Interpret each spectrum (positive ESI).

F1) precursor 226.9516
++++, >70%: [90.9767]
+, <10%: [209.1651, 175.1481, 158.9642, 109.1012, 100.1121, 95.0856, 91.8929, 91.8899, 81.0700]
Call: Likely salt cluster ion: C3H3O6Na4+. Eluted at 4.3 min.

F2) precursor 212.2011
++++, >70%: [212.2010 [C13H26NO+ precursor]]
+, <10%: [170.1540 [C10H20NO+], 169.1703, 167.1545, 141.1386, 126.1278 [C8H16N+], 100.1122 [C6H14N+], 96.0809 [C6H10N+], 88.0758 [C4H10NO+], 83.0858 [C6H11+]]
Call: Tentative composition C13H26NO+. Eluted at 4.4 min.

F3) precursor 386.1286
++++, >70%: [386.1283 [C18H20N5O3S+ precursor]]
+++, 30-70%: [229.1082 [C12H13N4O+]]
++, 10-30%: [231.1243 [C12H15N4O+], 230.1160 [C12H14N4O+•], 108.0444 [C6H6NO+]]
+, <10%: [293.0715 [C12H13N4O3S+], 173.9319, 138.1355, 129.8897, 106.0650 [C7H8N+]]
Call: Tentative composition C18H20N5O3S+. Eluted at 4.4 min.

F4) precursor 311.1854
++++, >70%: [237.1122 [C13H17O4+], 209.1173 [C12H17O3+]]
++, 10-30%: [293.1746 [C17H25O4+], 255.1225 [C13H19O5+], 238.1152, 210.1209, 156.0769, 153.0546 [C8H9O3+], 57.0704 [C4H9+]]
+, <10%: [81.0700 [C6H9+]]
Call: Likely formula C17H26O5 ([M+H]+, ion C17H27O5+). Eluted at 4.4 min.

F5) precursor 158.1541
++++, >70%: [158.1541 [C9H20NO+ precursor], 72.0811 [C4H10N+]]
+++, 30-70%: [114.0915 [C6H12NO+], 113.1073, 102.0914 [C5H12NO+], 98.0965 [C6H12N+], 90.9767]
++, 10-30%: [113.9638, 112.0758, 70.0655 [C4H8N+]]
Call: Likely formula C9H19NO ([M+H]+, ion C9H20NO+). Eluted at 4.4 min.

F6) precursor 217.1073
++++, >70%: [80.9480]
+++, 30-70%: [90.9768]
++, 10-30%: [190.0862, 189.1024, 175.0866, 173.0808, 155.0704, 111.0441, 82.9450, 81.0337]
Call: Tentative composition C10H17O5+. The call may need more than this one scan. Much of the strong signal is not assigned to this ion. Eluted at 4.4 min.

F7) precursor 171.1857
++++, >70%: [100.1121 [C6H14N+]]
++, 10-30%: [142.1465, 126.0550]
+, <10%: [171.1857 [C10H23N2+ precursor], 128.1434 [C8H18N+], 127.0390, 101.1155, 88.9527, 86.0965 [C5H12N+], 72.0811 [C4H10N+]]
Call: Likely formula C10H22N2 ([M+H]+, ion C10H23N2+). Eluted at 4.4 min.

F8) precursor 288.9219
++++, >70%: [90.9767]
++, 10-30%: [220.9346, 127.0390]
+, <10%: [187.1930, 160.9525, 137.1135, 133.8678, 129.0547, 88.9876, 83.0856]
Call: Likely inorganic or metal-containing ion. Eluted at 4.4 min.

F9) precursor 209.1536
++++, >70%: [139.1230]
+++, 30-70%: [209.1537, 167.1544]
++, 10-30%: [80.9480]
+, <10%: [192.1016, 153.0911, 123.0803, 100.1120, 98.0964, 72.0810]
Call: Tentative composition C13H21O2+. This scan alone may not settle the call. Much of the strong signal is not assigned to this ion. Eluted at 4.5 min.

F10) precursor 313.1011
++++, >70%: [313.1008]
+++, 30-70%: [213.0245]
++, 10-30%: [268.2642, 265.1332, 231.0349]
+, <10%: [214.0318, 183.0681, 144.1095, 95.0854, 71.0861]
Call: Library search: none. Formula: undetermined. Small ions: 95.0854 C7H11+, 71.0861 C5H11+. Eluted at 4.5 min.

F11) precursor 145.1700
++++, >70%: [100.1121 [C6H14N+]]
+++, 30-70%: [121.9662]
++, 10-30%: [123.9646]
+, <10%: [145.1701 [C8H21N2+ precursor], 103.9556, 101.1156, 100.0758, 99.0441, 72.0811 [C4H10N+], 58.0656 [C3H8N+]]
Call: Likely formula C8H20N2 ([M+H]+, ion C8H21N2+). Class: Organonitrogen compounds. Eluted at 4.6 min.
Ranked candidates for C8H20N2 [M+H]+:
- N,N'-diethylbutane-1,4-diamine, CCNCCCCNCC: 0.32
- none of these: 0.68

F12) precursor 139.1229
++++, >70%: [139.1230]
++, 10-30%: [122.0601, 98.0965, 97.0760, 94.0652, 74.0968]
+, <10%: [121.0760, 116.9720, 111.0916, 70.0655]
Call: Tentative composition C8H15N2+. Eluted at 4.6 min.

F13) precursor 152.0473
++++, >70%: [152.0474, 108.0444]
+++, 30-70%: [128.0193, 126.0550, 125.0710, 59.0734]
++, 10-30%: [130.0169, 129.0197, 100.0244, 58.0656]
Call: Tentative composition C6H11KNO+. This ion alone may not settle the call. Much of the strong signal is not assigned to this ion. Eluted at 4.6 min.

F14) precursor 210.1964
++++, >70%: [139.1230 [C8H15N2+]]
+++, 30-70%: [167.1543 [C10H19N2+]]
++, 10-30%: [105.0337, 100.1120 [C6H14N+], 80.9481, 72.0811 [C4H10N+]]
+, <10%: [192.1020, 141.1384 [C8H17N2+], 111.0440, 98.0964 [C6H12N+]]
Call: Tentative composition C12H24N3+. Eluted at 4.7 min.

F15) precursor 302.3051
++++, >70%: [302.3055 [C18H40NO2+ precursor]]
++, 10-30%: [88.0757 [C4H10NO+]]
+, <10%: [284.2953 [C18H38NO+], 150.0555, 116.0074, 111.1168 [C8H15+], 106.0864 [C4H12NO2+], 91.8918, 90.9766, 57.0704 [C4H9+]]
Call: Tentative composition C18H40NO2+. Eluted at 4.7 min.
Ranked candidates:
- stearic acid, CCCCCCCCCCCCCCCCCC(=O)O as [M+NH4]+: 0.30
- 2,2'-(Tetradecylimino)diethanol, CCCCCCCCCCCCCCN(CCO)CCO as [M+H]+: 0.09
- none of these: 0.61

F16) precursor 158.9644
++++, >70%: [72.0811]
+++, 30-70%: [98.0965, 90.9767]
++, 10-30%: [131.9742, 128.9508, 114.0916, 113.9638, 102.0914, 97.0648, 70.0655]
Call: Likely inorganic or metal-containing ion. This scan alone may not settle the call. Eluted at 4.7 min.

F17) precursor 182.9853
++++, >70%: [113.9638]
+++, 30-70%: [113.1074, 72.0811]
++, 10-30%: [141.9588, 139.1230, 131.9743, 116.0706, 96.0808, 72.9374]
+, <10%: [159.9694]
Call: Likely inorganic or metal-containing ion. Eluted at 4.7 min.

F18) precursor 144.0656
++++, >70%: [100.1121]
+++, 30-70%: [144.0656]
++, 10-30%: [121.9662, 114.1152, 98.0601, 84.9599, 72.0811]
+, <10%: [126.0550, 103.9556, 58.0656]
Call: Ion formula C6H10NO3+; adduct and structure open. This ion alone may not settle the call. Much of the strong signal is not assigned to this ion. Eluted at 4.7 min.

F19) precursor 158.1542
++++, >70%: [158.1541 [C9H20NO+ precursor], 98.0965 [C6H12N+], 72.0811 [C4H10N+]]
+++, 30-70%: [114.0915 [C6H12NO+], 113.1074, 90.9767]
++, 10-30%: [131.9745, 112.0759, 102.0915 [C5H12NO+], 70.0655 [C4H8N+]]
Call: Likely formula C9H19NO ([M+H]+, ion C9H20NO+). Eluted at 4.8 min.
Ranked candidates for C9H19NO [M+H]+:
- N-(2-methylpropyl)pentanamide, CCCCC(=O)NCC(C)C: 0.11
- 3-methyl-N-(2-methylpropyl)butanamide, CC(C)CNC(=O)CC(C)C: 0.08
- N,N-dibutylformamide, CCCCN(C=O)CCCC: 0.04
- none of these: 0.77

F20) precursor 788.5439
++++, >70%: [184.0733 [C5H15NO4P+]]
++, 10-30%: [109.1012 [C8H13+], 95.0856 [C7H11+], 81.0700 [C6H9+], 71.0858 [C5H11+]]
+, <10%: [603.5358 [C39H71O4+], 460.9357, 185.0774, 86.0965 [C5H12N+], 67.0547 [C5H7+]]
Call: Likely formula C42H78NO10P ([M+H]+, ion C42H79NO10P+). Class: Glycerophospholipids. Eluted at 4.8 min.

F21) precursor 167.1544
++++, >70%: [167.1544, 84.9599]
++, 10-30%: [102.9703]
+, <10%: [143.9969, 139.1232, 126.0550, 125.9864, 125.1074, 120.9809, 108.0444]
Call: Tentative composition C10H19N2+. The call may need more than this one scan. Much of the strong signal is not assigned to this ion. Eluted at 4.8 min.

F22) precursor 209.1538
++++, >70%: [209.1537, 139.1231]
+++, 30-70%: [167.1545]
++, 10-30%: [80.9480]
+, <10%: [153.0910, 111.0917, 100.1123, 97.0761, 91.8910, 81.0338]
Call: Tentative composition C13H21O2+. This scan alone may not settle the call. Much of the strong signal is not assigned to this ion. Eluted at 4.8 min.

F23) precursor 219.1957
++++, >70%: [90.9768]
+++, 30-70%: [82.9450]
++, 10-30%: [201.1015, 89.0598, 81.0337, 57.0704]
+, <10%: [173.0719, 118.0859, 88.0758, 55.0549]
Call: Ion formula C12H27O3+; adduct and structure open. This scan alone may not settle the call. Much of the strong signal is not assigned to this ion. Eluted at 4.8 min.

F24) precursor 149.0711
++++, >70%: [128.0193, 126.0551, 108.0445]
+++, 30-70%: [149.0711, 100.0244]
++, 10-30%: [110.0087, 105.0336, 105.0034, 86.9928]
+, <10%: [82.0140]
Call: Ion formula C8H9N2O+; adduct and structure open. Eluted at 4.8 min.

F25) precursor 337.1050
++++, >70%: [337.1047 [C18H18NaO5+ precursor]]
+++, 30-70%: [89.0599]
++, 10-30%: [321.2644, 195.1226, 133.0860, 71.0858 [C5H11+]]
+, <10%: [91.8924, 85.1013 [C6H13+], 80.9481, 57.0703 [C4H9+]]
Call: Likely Diethylene glycol dibenzoate, O=C(OCCOCCOC(=O)c1ccccc1)c1ccccc1 (C18H18O5, [M+Na]+). This ion alone may not settle the call. Eluted at 4.8 min.

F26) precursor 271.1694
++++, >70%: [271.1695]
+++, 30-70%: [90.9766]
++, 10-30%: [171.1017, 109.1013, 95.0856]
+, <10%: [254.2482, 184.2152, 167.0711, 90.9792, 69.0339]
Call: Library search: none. Formula: undetermined. Small ions: 109.1013 C8H13+, 95.0856 C7H11+, 69.0339 C4H5O+. Eluted at 4.8 min.

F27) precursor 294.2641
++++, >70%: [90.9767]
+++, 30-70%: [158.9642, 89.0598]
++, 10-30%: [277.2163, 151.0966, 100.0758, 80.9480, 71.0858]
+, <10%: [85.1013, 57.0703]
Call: Likely formula C15H32O4 ([M+NH4]+, ion C15H36NO4+). Much of the strong signal is not assigned to this ion. Eluted at 4.9 min.

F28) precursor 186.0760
++++, >70%: [114.0914 [C6H12NO+], 72.0811 [C4H10N+]]
+++, 30-70%: [167.0817, 149.0712, 141.1389, 126.0550 [C6H8NO2+], 119.9754]
++, 10-30%: [186.0758 [C8H12NO4+ precursor], 144.0658 [C6H10NO3+], 98.0965 [C6H12N+]]
Call: Tentative composition C8H12NO4+. Eluted at 4.9 min.

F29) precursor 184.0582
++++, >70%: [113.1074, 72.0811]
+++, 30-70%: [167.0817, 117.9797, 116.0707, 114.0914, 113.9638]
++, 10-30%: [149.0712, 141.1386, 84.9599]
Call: Tentative composition C6H11NNaO4+. Much of the strong signal is not assigned to this ion. Eluted at 4.9 min.

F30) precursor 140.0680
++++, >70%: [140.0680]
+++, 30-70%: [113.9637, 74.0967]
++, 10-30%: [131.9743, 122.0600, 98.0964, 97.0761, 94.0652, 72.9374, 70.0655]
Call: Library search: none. Formula: undetermined. Small ions: 70.0655 C4H8N+. Often a marker: 70.0655 (proline immonium); isomers are possible. Eluted at 4.9 min.

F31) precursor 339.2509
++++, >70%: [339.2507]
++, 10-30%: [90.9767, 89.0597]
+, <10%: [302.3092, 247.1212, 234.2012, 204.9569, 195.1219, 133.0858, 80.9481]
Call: Ion formula C18H36NaO4+; adduct and structure open. This ion alone may not settle the call. Eluted at 4.9 min.

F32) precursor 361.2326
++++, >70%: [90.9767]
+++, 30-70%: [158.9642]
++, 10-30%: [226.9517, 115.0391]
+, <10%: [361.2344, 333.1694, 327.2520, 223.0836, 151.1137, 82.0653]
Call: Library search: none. Formula: undetermined. Small ions: 115.0391 C5H7O3+, 82.0653 C5H8N+. Eluted at 4.9 min.

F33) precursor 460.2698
++++, >70%: [133.0648 [C9H9O+]]
+++, 30-70%: [119.0856 [C9H11+]]
++, 10-30%: [281.1386 [C15H21O5+], 135.0804 [C9H11O+], 113.0597 [C6H9O2+]]
+, <10%: [263.1279 [C15H19O4+], 151.0754 [C9H11O2+], 134.0682, 107.0857, 95.0489 [C6H7O+]]
Call: Tentative composition C26H38NO6+. Eluted at 5.0 min.

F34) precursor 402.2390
++++, >70%: [150.0550 [C8H8NO2+]]
+++, 30-70%: [164.0707 [C9H10NO2+]]
++, 10-30%: [319.1282, 301.1185 [C16H17N2O4+], 119.0856 [C9H11+]]
+, <10%: [314.8942, 246.1977, 139.0279, 120.0887, 106.0650 [C7H8N+]]
Call: Tentative composition C22H32N3O4+. Eluted at 5.0 min.

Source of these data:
Source: Homo sapiens
Mass spectrometer: Q Exactive
This injection: material: human milk
Keywords: Human milk, Breastmilk
Accession: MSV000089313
